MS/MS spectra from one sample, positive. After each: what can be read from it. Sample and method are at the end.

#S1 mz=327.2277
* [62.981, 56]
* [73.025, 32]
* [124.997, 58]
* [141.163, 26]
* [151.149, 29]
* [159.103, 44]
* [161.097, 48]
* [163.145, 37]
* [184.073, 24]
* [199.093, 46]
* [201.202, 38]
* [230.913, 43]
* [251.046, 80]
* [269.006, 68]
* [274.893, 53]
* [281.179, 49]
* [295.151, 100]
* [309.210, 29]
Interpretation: Unknown. Retention time: 948 s.

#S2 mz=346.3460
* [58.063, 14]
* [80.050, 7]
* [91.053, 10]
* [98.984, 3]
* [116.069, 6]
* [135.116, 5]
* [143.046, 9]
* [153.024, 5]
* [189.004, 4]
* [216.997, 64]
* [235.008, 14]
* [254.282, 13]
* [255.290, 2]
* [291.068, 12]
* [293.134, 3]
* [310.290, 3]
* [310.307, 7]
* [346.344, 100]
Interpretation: Unknown. Retention time: 949 s.

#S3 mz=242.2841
* [57.044, 5]
* [57.069, 100] [C4H9+]
* [71.084, 15]
* [81.065, 5]
* [84.960, 7]
* [85.101, 24] [C6H13+]
* [95.082, 10]
* [122.103, 9]
* [144.085, 3]
* [179.188, 3]
* [210.907, 3]
* [242.283, 29] [C16H36N+ (precursor)]
Interpretation: Ion formula C16H36N+; adduct and structure open. A better scan would help confirm this. Estimated probability 0.97. Retention time: 958 s.

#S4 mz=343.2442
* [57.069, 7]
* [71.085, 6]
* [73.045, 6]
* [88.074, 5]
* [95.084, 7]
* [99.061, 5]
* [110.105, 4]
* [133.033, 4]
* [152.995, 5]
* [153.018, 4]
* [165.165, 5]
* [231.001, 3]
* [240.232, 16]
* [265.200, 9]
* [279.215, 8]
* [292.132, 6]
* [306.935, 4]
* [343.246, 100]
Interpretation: Best ion formula, uncertain: C17H36NaO5+. This ion alone may not settle the call. Retention time: 955 s.

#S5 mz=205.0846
* [57.070, 22] [C4H9+ (piece *CCCC)]
* [77.037, 5]
* [84.960, 5]
* [121.027, 12] [C7H5O2+ (piece *c1ccccc1C(=O)O)]
* [124.964, 10]
* [149.023, 100] [C8H5O3+ (piece *C(=O)c1ccccc1C(=O)O)]
Interpretation: [M+H-H2O]+ of C12H14O4, probably Monobutyl phthalate, CCCCOC(=O)c1ccccc1C(=O)O. Estimated probability 0.81. Retention time: 940 s.
Structure candidates for C12H14O4 [M+H-H2O]+, most likely first: Monobutyl phthalate, CCCCOC(=O)c1ccccc1C(=O)O 81%; none of these 19%

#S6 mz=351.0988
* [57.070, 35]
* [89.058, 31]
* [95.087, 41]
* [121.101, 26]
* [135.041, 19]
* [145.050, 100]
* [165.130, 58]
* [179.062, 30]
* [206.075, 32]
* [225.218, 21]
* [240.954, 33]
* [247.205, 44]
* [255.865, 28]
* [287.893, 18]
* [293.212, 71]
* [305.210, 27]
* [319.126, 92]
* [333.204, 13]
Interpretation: No confident match or formula. Retention time: 942 s.

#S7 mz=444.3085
* [55.053, 17]
* [57.069, 50] [C4H9+]
* [83.083, 10]
* [89.061, 8] [C4H9O2+]
* [97.101, 11] [C7H13+]
* [101.042, 34]
* [101.096, 82] [C6H13O+]
* [134.087, 16]
* [143.009, 9] [C2H8O5P+]
* [157.102, 8] [C12H13+]
* [170.995, 7]
* [199.072, 100] [C6H16O5P+]
* [243.100, 18]
* [299.161, 74] [C12H28O6P+]
* [313.252, 8]
* [376.316, 11]
* [380.296, 22]
* [399.243, 27]
Interpretation: Ion C20H47NO7P+, likely [M+NH4]+ of C20H43O7P; structure open. Estimated probability 0.81. Retention time: 965 s.

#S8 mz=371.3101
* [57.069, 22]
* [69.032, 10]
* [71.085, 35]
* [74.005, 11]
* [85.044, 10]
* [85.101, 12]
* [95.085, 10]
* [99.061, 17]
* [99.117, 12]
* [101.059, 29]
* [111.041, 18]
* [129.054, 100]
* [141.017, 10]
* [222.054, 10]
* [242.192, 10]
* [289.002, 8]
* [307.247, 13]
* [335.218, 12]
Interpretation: Unknown. Retention time: 953 s.

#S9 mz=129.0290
* [56.942, 5]
* [57.942, 5]
* [68.981, 6]
* [76.995, 7]
* [79.014, 8]
* [85.013, 18]
* [94.987, 5]
* [97.004, 100] [C3HN2O2+ (loss of CH4O)]
* [97.045, 3]
* [97.063, 7]
* [98.069, 2]
* [100.934, 4]
* [100.952, 7]
* [109.025, 11]
* [111.083, 6]
* [115.011, 5]
Interpretation: Best ion formula, uncertain: C4H5N2O3+. A better scan would help confirm this. Estimated probability 0.66. Retention time: 962 s.
Structure candidates for C4H4N2O3 [M+H]+, most likely first: Barbituric acid, O=C1CC(=O)NC(=O)N1 14%; none of these 86%

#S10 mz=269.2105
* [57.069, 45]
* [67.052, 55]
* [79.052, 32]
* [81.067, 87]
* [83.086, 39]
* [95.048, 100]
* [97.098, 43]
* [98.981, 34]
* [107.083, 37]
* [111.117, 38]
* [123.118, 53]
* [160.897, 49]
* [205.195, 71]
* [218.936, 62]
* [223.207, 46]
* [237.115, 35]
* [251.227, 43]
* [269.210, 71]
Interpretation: Ion formula C16H29O3+; adduct and structure open. Much of the strong signal is not assigned to this ion. Retention time: 968 s.

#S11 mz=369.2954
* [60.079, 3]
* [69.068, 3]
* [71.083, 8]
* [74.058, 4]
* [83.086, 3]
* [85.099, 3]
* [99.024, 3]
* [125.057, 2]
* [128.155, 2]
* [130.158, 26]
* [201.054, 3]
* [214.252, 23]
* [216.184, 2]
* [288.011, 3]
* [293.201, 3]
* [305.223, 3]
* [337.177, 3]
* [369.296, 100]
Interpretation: Not annotated. Retention time: 957 s.

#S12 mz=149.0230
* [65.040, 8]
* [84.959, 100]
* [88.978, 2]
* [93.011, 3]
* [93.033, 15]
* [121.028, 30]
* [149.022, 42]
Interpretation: Best ion formula, uncertain: C8H5O3+. Possibly formed in the source. Much of the strong signal is not assigned to this ion. Retention time: 940 s.

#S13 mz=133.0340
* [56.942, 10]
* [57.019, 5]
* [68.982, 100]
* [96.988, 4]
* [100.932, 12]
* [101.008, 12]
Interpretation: Reads as magnesium adduct ion (MgC3H9O4+). Estimated probability 0.74. Retention time: 955 s.

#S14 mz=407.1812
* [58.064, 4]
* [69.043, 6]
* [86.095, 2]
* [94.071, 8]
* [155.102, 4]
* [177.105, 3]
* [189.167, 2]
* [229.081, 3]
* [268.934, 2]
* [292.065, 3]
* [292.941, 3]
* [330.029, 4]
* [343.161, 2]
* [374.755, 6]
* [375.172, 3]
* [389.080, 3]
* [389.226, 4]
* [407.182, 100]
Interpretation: Unassigned. Retention time: 956 s.

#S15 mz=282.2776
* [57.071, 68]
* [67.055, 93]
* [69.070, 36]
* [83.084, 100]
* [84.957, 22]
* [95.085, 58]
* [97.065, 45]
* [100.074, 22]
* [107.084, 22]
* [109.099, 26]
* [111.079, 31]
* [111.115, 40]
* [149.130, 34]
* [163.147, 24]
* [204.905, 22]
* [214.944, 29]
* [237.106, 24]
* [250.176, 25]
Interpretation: Tentative formulas, best first: C18H36NO+ (56% of fragment height). If C18H36NO+: main product ions: 107.084 C8H11+, 100.074 C5H10NO+, 97.065 C6H9O+, 95.085 C7H11+, 83.084 C6H11+, 69.070 C5H9+, 67.055 C5H7+, 57.071 C4H9+. Retention time: 961 s.

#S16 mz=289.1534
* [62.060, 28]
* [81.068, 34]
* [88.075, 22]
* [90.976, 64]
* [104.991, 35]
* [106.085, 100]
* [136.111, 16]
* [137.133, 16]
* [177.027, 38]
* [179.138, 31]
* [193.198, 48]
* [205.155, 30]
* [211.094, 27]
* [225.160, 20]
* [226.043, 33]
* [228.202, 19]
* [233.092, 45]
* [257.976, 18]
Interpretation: Best ion formula, uncertain: C12H27NaO4P+. A better scan would help confirm this. Much of the strong signal is not assigned to this ion. Retention time: 945 s.

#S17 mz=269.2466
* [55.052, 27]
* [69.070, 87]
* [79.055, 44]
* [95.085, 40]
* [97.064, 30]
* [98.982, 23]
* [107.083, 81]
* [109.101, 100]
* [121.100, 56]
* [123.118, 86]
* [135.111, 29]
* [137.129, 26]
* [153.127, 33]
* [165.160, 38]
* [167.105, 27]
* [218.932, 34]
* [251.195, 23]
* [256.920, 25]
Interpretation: Ion formula C17H33O2+; adduct and structure open. Retention time: 945 s.

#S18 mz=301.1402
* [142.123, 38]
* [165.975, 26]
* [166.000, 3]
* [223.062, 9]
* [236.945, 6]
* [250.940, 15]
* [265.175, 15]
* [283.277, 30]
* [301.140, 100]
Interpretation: Best ion formula, uncertain: C16H22NaO4+. A better scan would help confirm this. Retention time: 957 s.

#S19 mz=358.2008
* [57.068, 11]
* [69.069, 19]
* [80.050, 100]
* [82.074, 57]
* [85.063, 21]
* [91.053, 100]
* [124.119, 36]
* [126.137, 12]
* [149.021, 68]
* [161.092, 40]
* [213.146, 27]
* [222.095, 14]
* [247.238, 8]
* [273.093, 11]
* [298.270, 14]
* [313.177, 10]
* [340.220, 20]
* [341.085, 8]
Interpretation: Best ion formula, uncertain: C21H28NO4+. Much of the strong signal is not assigned to this ion. Retention time: 941 s.

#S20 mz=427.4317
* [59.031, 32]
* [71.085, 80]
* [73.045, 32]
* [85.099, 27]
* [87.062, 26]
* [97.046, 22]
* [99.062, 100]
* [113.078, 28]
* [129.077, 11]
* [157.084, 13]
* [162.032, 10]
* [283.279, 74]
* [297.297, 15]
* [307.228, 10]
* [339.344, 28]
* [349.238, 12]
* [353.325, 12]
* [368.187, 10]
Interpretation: No confident match or formula. Retention time: 939 s.

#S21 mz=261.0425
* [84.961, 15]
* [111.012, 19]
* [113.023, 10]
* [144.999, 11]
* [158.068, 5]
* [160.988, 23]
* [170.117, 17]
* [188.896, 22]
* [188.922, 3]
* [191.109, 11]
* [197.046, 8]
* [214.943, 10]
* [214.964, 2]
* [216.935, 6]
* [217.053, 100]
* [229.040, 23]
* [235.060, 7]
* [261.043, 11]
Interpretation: Reads as calcium adduct ion (CaC12H13O4+). A better scan would help confirm this. Estimated probability 0.77. Retention time: 950 s.

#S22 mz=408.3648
* [89.058, 1]
* [167.032, 5]
* [195.121, 10] [C8H19O5+]
* [279.156, 5]
* [337.169, 2]
* [373.063, 3]
* [375.982, 1]
* [376.022, 1]
* [376.191, 2]
* [376.224, 1]
* [376.892, 1]
* [377.101, 1]
* [382.213, 1]
* [390.837, 1]
* [391.283, 3]
* [391.339, 23] [C22H47O5+ (loss of NH3)]
* [399.797, 3]
* [408.367, 100] [C22H50NO5+ (precursor)]
Interpretation: Best ion formula, uncertain: C22H50NO5+. A better scan would help confirm this. Estimated probability 0.70. Retention time: 960 s.
Structure candidates for C22H46O5 [M+NH4]+, most likely first: 2-[2-[2-(2-tetradecoxyethoxy)ethoxy]ethoxy]ethanol, CCCCCCCCCCCCCCOCCOCCOCCOCCO 24%; none of these 76%

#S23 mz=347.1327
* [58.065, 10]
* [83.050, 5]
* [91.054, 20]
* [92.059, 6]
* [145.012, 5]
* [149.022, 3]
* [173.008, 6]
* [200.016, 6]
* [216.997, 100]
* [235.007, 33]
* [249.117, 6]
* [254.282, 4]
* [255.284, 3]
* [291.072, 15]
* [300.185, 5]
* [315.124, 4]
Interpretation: Precursor loses C4H8 to 291.072. Retention time: 947 s.

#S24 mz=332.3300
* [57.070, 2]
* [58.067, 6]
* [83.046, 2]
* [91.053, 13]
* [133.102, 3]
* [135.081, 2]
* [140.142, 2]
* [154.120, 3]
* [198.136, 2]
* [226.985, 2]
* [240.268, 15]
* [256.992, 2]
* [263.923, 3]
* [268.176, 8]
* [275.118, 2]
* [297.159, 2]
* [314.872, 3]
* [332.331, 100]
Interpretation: Tentatively Benzyl-dimethyl-tetradecylammonium, CCCCCCCCCCCCCC[N+](C)(C)Cc1ccccc1 or a related isomer (C23H42N, [M]+). Retention time: 953 s.

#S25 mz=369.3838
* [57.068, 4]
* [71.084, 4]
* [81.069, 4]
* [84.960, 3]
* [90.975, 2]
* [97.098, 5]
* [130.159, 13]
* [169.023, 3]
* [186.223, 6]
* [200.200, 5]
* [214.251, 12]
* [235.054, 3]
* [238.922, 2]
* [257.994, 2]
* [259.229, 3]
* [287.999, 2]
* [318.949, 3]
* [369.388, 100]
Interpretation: Unassigned. Retention time: 963 s.

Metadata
Organism: Mus musculus
Acquired on: 6545 Q-TOF LC/MS
Preparation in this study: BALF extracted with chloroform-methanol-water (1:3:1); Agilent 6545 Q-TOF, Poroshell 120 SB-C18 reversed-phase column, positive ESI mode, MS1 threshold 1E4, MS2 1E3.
Latitude and longitude as deposited: 40.00 N, 83.02 W
Treatment: ARDS, engineered EVs (IL10)
Extract: chloroform-methanol-water (1:3:1)
Material: bronchoalveolar lavage fluid
Health: ARDS
Dataset: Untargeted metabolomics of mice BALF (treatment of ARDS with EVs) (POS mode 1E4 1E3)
